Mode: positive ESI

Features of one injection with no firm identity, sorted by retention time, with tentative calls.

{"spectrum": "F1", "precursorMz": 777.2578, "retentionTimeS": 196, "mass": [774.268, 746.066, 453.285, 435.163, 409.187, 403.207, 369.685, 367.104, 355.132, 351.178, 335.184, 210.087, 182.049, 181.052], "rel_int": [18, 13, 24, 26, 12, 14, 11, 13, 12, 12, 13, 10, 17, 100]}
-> Best ion formula, uncertain: C37H45O18+. A better scan would help confirm this. Much of the strong signal is not assigned to this ion.

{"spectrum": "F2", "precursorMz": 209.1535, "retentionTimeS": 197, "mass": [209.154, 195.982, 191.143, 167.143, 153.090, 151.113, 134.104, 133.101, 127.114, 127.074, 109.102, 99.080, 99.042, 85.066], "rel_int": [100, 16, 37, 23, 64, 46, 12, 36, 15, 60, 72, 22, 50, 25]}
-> The ion is C13H21O2+.

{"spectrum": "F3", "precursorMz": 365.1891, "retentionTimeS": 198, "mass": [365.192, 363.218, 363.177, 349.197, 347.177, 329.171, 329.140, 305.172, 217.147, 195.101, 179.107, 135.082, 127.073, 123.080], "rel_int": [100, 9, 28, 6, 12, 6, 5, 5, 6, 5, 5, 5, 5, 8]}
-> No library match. No formula scored well. Fragments with one fitting formula: 123.080 C8H11O+.

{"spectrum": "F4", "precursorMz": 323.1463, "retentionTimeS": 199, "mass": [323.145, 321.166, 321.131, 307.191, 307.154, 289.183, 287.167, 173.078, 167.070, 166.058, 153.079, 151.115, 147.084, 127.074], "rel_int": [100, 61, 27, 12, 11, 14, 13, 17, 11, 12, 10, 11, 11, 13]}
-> Best ion formula, uncertain: C15H24NaO6+.

{"spectrum": "F5", "precursorMz": 675.2649, "retentionTimeS": 203, "mass": [343.103, 331.156, 327.156, 325.092, 314.095, 313.092, 295.083, 199.063, 182.051, 181.049, 169.049, 152.042, 151.038, 137.058], "rel_int": [23, 5, 4, 6, 4, 33, 4, 6, 4, 100, 9, 7, 62, 11], "ion": ["C15H19O9+", "", "", "C15H17O8+", "", "C14H17O8+", "", "", "", "C9H9O4+", "C8H9O4+", "", "C8H7O3+", ""]}
-> Tentatively COc1cc(CC(CO)C(CO)Cc2ccc(OC3OC(COC(=O)c4ccc(O)c(OC)c4)C(O)C(O)C3O)c(OC)c2)ccc1O or a related isomer (C34H42O14, [M+H]+). Likely class: Lignan glycosides. Confidence 0.57.
Candidates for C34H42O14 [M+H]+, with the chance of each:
  COc1cc(CC(CO)C(CO)Cc2ccc(OC3OC(COC(=O)c4ccc(O)c(OC)c4)C(O)C(O)C3O)c(OC)c2)ccc1O: 0.57
  other: 0.43

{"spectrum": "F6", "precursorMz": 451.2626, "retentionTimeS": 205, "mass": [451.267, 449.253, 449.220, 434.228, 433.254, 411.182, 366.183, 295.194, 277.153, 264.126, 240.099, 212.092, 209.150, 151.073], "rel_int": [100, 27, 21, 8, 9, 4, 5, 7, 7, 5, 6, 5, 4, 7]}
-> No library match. No formula scored well.

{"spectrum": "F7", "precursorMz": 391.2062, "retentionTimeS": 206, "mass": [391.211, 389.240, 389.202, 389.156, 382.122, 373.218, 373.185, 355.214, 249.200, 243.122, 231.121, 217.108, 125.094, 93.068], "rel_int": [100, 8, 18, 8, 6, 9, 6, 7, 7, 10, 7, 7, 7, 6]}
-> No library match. No formula scored well.

{"spectrum": "F8", "precursorMz": 433.2220, "retentionTimeS": 207, "mass": [433.218, 431.211, 415.202, 379.189, 361.180, 349.180, 319.173, 308.172, 307.169, 213.135, 173.096, 133.062, 131.049, 107.049], "rel_int": [28, 17, 13, 18, 29, 30, 12, 36, 100, 15, 18, 16, 39, 37], "ion": ["", "", "", "C24H27O4+", "C24H25O3+", "C23H25O3+", "", "", "C21H23O2+", "", "C12H13O+", "", "C9H7O+", "C7H7O+"]}
-> Best ion formula, uncertain: C24H33O7+. Confidence 0.69.
